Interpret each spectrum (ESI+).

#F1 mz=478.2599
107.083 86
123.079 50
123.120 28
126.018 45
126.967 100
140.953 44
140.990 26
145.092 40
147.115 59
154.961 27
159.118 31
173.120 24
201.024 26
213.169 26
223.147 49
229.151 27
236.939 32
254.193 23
Fragments with one fitting formula: 159.118 C12H15+. Eluted at 16.5 min.

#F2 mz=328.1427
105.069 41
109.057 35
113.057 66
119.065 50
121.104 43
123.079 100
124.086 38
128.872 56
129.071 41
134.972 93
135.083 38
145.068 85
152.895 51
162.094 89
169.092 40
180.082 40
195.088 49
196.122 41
Fragments with one fitting formula: 129.071 C10H9+. Eluted at 16.5 min.

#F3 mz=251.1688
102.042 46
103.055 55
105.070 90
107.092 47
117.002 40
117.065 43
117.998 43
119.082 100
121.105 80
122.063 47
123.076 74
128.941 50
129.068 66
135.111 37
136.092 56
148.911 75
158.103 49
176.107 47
No annotation. Eluted at 16.6 min.

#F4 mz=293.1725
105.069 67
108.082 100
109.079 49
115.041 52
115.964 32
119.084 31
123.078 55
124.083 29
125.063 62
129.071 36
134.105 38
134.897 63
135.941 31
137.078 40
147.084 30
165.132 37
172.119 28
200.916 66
Fragments with one fitting formula: 108.082 C7H10N+. Eluted at 16.6 min.

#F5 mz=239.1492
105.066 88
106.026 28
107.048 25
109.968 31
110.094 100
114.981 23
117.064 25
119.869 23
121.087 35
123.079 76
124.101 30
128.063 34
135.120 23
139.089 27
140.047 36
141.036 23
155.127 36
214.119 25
Best ion formula, uncertain: C11H19N4O2+. This spectrum alone may not be enough to confirm it. Some main peaks are unassigned, so the spectrum may be mixed. Eluted at 16.7 min.

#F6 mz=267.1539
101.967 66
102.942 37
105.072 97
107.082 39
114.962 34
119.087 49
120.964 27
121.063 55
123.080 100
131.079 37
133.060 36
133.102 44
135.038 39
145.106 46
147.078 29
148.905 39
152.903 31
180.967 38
Fragments with one fitting formula: 133.102 C10H13+. Eluted at 16.7 min.

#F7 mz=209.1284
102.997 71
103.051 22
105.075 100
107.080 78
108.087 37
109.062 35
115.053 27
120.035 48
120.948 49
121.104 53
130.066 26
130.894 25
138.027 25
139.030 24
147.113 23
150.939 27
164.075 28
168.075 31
No annotation. Eluted at 16.8 min.

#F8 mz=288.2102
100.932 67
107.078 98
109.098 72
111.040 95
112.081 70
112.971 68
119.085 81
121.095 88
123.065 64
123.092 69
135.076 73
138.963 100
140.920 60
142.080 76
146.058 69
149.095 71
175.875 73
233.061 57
Unassigned. Eluted at 16.8 min.

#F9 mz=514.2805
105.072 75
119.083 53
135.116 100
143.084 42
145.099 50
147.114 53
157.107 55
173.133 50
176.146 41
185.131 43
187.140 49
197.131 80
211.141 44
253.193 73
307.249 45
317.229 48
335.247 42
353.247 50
Fragments with one fitting formula: 173.133 C13H17+. Eluted at 16.9 min.

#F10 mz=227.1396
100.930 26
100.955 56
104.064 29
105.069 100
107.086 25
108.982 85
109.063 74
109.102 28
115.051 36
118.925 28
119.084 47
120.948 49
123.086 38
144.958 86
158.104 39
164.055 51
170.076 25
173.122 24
Fragments with one fitting formula: 109.102 C8H13+, 107.086 C8H11+, 105.069 C8H9+. Eluted at 16.9 min.

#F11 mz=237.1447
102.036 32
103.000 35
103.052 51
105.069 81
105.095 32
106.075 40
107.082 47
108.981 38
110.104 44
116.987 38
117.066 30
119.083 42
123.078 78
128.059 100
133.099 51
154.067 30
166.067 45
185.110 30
Unassigned. Eluted at 17.0 min.

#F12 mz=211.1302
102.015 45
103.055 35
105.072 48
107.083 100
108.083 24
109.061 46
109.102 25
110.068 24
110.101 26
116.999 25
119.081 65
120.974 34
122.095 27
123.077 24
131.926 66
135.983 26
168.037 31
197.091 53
Fragments with one fitting formula: 119.081 C4H11N2O2+. Eluted at 17.1 min.

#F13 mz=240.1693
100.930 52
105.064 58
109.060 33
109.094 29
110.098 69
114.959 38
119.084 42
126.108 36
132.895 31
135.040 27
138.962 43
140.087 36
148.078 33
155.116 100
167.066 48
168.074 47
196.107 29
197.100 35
Unknown. Eluted at 17.2 min.

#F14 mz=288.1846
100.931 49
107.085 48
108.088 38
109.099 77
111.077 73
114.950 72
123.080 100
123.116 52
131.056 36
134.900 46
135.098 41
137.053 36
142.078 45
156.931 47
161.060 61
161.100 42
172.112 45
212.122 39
Unknown. Eluted at 17.2 min.

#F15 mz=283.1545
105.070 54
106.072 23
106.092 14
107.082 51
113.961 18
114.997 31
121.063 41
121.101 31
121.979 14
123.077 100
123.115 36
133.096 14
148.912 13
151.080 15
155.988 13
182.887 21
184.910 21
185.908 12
Best ion formula, uncertain: C15H23O5+. Some main peaks are unassigned, so the spectrum may be mixed. Eluted at 17.4 min.

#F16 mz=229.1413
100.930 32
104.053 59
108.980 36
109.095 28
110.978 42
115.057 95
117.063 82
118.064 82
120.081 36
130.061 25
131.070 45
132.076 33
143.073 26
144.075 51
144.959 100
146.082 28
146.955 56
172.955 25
Fragments with one fitting formula: 120.081 C8H10N+. Commonly read as 120.081 (phenylalanine immonium), though other structures fit. Eluted at 17.4 min.

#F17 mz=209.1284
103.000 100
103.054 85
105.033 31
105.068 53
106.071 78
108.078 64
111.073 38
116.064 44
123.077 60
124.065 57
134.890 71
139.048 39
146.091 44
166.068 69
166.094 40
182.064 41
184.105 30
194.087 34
The ion at 105.068 would be the monomer if this is a proton-bound dimer. Fragments with one fitting formula: 103.054 C8H7+. Eluted at 17.5 min.

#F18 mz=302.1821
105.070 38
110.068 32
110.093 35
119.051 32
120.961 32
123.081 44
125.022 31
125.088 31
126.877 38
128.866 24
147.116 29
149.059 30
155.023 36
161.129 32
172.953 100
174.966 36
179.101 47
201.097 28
Fragments with one fitting formula: 105.070 C8H9+. Eluted at 17.5 min.

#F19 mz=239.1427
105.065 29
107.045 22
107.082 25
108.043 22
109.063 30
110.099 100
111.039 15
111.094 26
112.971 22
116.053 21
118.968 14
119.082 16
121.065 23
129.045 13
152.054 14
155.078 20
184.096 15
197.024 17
Precursor loses C5H7NO3 to 110.099. Fragments with one fitting formula: 105.065 C3H9N2O2+. Eluted at 17.5 min.

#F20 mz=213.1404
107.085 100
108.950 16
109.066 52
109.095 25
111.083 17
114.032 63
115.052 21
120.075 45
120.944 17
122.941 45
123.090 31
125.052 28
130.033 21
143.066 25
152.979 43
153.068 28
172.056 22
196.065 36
Unassigned. Eluted at 17.6 min.

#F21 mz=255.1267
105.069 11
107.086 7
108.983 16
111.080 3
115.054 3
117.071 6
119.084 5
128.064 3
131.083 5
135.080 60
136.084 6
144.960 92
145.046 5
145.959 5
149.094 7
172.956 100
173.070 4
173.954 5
Fragments with one fitting formula: 117.071 C9H9+, 107.086 C8H11+. Eluted at 17.6 min.

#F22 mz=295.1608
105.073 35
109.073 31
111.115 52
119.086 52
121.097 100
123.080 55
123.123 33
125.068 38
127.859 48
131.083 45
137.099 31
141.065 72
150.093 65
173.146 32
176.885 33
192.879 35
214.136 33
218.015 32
Unassigned. Eluted at 17.9 min.

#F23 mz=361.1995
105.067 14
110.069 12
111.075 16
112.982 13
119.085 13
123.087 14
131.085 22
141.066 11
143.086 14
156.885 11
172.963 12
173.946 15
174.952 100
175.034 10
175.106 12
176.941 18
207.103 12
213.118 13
Best ion formula, uncertain: C21H29O5+. This scan alone may not settle the call. Some main peaks are unassigned, so the spectrum may be mixed. Eluted at 17.9 min.

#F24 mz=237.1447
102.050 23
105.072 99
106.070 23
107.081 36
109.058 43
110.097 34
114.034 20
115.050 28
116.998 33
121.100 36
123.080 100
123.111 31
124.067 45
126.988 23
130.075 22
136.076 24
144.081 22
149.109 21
Fragments with one fitting formula: 110.097 C7H12N+, 107.081 C3H11N2O2+. Eluted at 18.0 min.

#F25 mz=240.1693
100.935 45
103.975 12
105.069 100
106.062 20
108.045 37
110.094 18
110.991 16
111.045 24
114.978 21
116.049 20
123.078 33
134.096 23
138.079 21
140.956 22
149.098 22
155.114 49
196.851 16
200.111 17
Unassigned. Eluted at 18.0 min.

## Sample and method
Listed for the study as a whole: rat, mouse
Instrument: 6530 QTOF/MS
Preparation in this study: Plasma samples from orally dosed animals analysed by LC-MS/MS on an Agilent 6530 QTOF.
Material: plasma
Time: 4 h
Data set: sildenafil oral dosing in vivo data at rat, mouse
